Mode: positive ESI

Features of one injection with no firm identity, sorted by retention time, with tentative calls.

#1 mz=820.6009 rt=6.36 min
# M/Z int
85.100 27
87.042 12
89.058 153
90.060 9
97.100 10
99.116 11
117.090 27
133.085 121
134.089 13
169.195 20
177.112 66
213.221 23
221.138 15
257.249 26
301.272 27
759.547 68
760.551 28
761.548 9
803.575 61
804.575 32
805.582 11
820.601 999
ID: Tentative composition C40H86NO15+. A better scan would help confirm this.

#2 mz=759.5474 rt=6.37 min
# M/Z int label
87.043 42 C4H7O2+
89.057 323
117.088 79
131.070 41 C6H11O3+
133.085 525 C6H13O3+
134.087 65
161.119 44
169.193 52
175.095 47
177.112 409 C8H17O4+
213.221 61 C14H29O+
221.138 136 C10H21O5+
257.248 143 C16H33O2+
258.248 41
265.164 110 C12H25O6+
301.272 162 C18H37O3+
309.189 87 C14H29O7+
345.298 42 C20H41O4+
353.225 43 C27H29+
397.239 54
591.352 80
759.547 999 C38H79O14+ precursor
ID: [M+H]+ of C38H78O14; a weak lead is CCCCCCCCCCCCOCCOCCOCCOCCOCCOCCOCCOCCOCCOCCOCCOCCOCCO or something close to it. (p = 0.51).
Chance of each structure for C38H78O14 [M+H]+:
38% CCCCCCCCCCCCOCCOCCOCCOCCOCCOCCOCCOCCOCCOCCOCCOCCOCCO
62% other

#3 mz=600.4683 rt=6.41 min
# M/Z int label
85.100 28 C6H13+
87.042 13
89.058 191
99.115 17
117.090 13
133.085 138 C6H13O3+
169.195 27 C12H25+
177.113 89 C8H17O4+
221.139 18
257.247 51 C16H33O2+
265.167 12
301.274 39 C18H37O3+
311.203 11
415.253 29 C18H39O10+
495.389 11
539.415 59 C28H59O9+ (loss of C2H7NO)
540.419 21
583.442 419 C30H63O10+ (loss of NH3)
584.444 142
585.449 28
597.418 10
600.468 999 C30H66NO10+ precursor
ID: [M+NH4]+ of C30H62O10; a weak lead is Polidocanol, CCCCCCCCCCCCOCCOCCOCCOCCOCCOCCOCCOCCOCCO or something close to it. Likely class: Organooxygen compounds. (p = 0.56).
Chance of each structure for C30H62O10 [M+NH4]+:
56% Polidocanol, CCCCCCCCCCCCOCCOCCOCCOCCOCCOCCOCCOCCOCCO
44% other

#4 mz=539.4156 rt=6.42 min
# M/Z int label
85.099 124
89.058 816
99.115 66
113.131 67
117.090 64 C6H13O2+
133.085 894 C6H13O3+
134.088 71
169.194 128 C12H25+
177.111 561 C8H17O4+
213.221 149 C14H29O+
221.138 195 C10H21O5+
257.248 317 C16H33O2+
258.251 63
265.164 78 C12H25O6+
283.175 51 C12H27O7+
301.274 259 C18H37O3+
309.189 46 C14H29O7+
327.199 54
371.227 323 C16H35O9+
372.232 70
495.391 52
539.414 999 C28H59O9+ precursor
ID: C28H59O9+; most likely C28H58O9 as [M+H]+. No structure assigned. Another ion of the same compound would help confirm this. (p = 0.72)

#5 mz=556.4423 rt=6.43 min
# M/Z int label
85.099 40
89.058 213
90.061 16
103.037 31
113.131 16
133.085 179
169.193 24
177.112 100 C8H17O4+
178.115 19
213.221 31 C14H29O+
221.139 35 C10H21O5+
257.246 72 C16H33O2+
265.164 16
301.275 54
302.276 15
371.227 72 C16H35O9+
495.390 50 C26H55O8+ (loss of C2H7NO)
496.393 26
539.416 679 C28H59O9+ (loss of NH3)
540.418 207
541.421 33
556.442 999 C28H62NO9+ precursor
ID: [M+NH4]+ of C28H58O9; a weak lead is Octaethylene glycol monododecyl ether, CCCCCCCCCCCCOCCOCCOCCOCCOCCOCCOCCOCCO or something close to it. (p = 0.64).
Chance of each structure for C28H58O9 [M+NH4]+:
64% Octaethylene glycol monododecyl ether, CCCCCCCCCCCCOCCOCCOCCOCCOCCOCCOCCOCCO
36% other

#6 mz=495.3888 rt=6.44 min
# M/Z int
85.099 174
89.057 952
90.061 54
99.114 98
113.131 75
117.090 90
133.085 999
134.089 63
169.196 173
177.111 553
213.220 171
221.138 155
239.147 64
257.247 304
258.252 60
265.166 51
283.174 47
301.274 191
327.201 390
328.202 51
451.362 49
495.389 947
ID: Ion formula C26H55O8+; adduct and structure open. Another ion of the same compound would help confirm this.

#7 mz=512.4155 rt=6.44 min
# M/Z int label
85.098 49
89.057 264
103.037 37
117.089 21
133.085 178 C6H13O3+
169.194 29
177.112 147 C8H17O4+
213.222 35
221.139 47 C10H21O5+
257.249 87
265.164 28
283.175 20
301.274 75
327.201 107 C14H31O8+
451.361 64 C24H51O7+ (loss of C2H7NO)
495.389 999 C26H55O8+ (loss of NH3)
496.393 203
497.395 45
512.415 663 C26H58NO8+ precursor
ID: [M+NH4]+ of C26H54O8; a weak lead is Dodecylheptaglycol, CCCCCCCCCCCCOCCOCCOCCOCCOCCOCCOCCO or something close to it. (p = 0.69).
Chance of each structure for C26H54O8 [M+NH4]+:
69% Dodecylheptaglycol, CCCCCCCCCCCCOCCOCCOCCOCCOCCOCCOCCO
31% other

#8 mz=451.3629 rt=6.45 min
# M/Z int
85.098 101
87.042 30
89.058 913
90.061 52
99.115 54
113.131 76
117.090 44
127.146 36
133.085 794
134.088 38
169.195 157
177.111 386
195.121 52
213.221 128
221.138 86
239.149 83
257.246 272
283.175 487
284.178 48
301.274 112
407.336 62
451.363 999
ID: C24H51O7+; most likely C24H50O7 as [M+H]+. No structure assigned.

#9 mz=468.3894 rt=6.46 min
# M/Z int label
85.098 27
89.057 228
133.084 195
169.193 28
177.112 122
213.222 25
221.138 26
239.152 24
257.248 69 C16H33O2+
283.175 155 C12H27O7+
284.179 25
301.274 52
407.336 73 C22H47O6+ (loss of C2H7NO)
408.338 22
451.363 999 C24H51O7+ (loss of NH3)
452.365 215
453.369 43
468.388 283 C24H54NO7+ precursor
ID: [M+NH4]+ of C24H50O7; a weak lead is Hexaethylene glycol monododecyl ether, CCCCCCCCCCCCOCCOCCOCCOCCOCCOCCO or something close to it. Another ion of the same compound would help confirm this. (p = 0.55)

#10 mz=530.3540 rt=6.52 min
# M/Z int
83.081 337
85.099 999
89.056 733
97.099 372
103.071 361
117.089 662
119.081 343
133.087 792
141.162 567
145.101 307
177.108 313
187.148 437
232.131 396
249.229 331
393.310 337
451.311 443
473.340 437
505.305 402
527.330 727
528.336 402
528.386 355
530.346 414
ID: Fragments with one fitting formula: 145.101 C11H13+, 119.081 C4H11N2O2+. Formula: undetermined. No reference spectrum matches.

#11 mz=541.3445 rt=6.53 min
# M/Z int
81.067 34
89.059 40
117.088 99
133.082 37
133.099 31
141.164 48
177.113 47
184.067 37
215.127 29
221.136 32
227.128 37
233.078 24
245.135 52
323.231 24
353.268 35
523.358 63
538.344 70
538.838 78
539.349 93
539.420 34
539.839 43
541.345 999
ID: Fragments with one fitting formula: 141.164 C10H21+. Formula: undetermined. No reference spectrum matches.

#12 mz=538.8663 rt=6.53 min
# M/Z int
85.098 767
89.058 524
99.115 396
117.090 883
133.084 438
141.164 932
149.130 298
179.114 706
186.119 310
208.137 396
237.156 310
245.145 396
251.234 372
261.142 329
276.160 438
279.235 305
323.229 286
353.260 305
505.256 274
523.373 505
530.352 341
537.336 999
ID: Fragments with one fitting formula: 141.164 C10H21+. Formula: undetermined. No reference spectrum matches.

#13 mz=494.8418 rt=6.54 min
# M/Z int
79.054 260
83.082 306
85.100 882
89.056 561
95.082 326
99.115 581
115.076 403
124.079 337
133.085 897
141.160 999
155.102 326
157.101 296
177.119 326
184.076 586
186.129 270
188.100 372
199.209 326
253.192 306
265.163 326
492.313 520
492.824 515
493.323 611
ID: Fragments with one fitting formula: 157.101 C12H13+, 79.054 C6H7+. Formula: undetermined. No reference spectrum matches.

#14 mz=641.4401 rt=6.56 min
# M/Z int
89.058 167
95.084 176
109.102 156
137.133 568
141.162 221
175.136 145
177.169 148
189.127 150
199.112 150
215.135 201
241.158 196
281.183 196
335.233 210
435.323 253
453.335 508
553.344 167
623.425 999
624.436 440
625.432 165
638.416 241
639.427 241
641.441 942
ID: Tentative composition C39H61O7+. A better scan would help confirm this.

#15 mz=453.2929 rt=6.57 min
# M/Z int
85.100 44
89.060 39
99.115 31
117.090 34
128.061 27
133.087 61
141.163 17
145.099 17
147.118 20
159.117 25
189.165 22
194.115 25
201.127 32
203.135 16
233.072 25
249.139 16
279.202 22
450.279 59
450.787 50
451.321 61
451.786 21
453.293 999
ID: Fragments with one fitting formula: 159.117 C12H15+, 141.163 C10H21+, 89.060 C4H9O2+, 85.100 C6H13+. Possible markers: 89.060 (polyethylene glycol unit). Formula: undetermined. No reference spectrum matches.

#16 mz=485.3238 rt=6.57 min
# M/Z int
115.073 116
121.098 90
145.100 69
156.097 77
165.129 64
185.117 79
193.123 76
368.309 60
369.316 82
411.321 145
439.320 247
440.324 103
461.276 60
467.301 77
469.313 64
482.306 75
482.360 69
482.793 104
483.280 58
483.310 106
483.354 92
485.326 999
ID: Ion formula C30H45O5+; adduct and structure open. A better scan would help confirm this.

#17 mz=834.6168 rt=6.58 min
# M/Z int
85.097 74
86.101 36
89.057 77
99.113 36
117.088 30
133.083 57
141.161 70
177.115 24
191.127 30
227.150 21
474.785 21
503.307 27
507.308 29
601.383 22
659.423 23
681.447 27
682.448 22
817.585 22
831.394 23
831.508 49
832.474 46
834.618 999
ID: Tentative composition C41H88NO15+. A better scan would help confirm this.

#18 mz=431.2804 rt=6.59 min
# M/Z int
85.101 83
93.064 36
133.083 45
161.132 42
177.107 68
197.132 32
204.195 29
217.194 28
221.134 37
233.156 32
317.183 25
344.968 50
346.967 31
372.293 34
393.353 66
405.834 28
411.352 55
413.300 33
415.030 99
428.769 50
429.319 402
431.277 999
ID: Fragments with one fitting formula: 161.132 C12H17+, 85.101 C6H13+. Formula: undetermined. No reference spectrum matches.

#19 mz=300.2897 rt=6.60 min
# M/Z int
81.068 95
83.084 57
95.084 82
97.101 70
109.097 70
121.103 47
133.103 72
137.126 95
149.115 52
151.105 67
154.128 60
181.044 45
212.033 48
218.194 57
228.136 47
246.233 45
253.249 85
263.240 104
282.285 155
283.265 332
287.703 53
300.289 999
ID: Ion formula C18H38NO2+; adduct and structure open.

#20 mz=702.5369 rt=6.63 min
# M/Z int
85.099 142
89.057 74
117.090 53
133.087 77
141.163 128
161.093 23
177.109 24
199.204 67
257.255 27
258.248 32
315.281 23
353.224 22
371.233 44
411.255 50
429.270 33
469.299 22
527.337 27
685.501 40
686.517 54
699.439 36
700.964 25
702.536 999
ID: Tentative composition C35H76NO12+. A better scan would help confirm this.

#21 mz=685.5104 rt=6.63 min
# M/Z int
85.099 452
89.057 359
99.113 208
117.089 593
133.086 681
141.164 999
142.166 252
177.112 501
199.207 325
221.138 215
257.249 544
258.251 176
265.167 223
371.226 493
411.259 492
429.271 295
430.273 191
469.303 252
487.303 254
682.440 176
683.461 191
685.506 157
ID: Tentative composition C35H73O12+. A better scan would help confirm this.

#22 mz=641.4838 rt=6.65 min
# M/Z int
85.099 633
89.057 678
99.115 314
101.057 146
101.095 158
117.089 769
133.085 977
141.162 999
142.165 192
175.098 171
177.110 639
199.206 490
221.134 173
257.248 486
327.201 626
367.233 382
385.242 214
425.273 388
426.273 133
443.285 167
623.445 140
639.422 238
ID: Tentative composition C33H69O11+. A better scan would help confirm this. Much of the strong signal is not assigned to this ion.
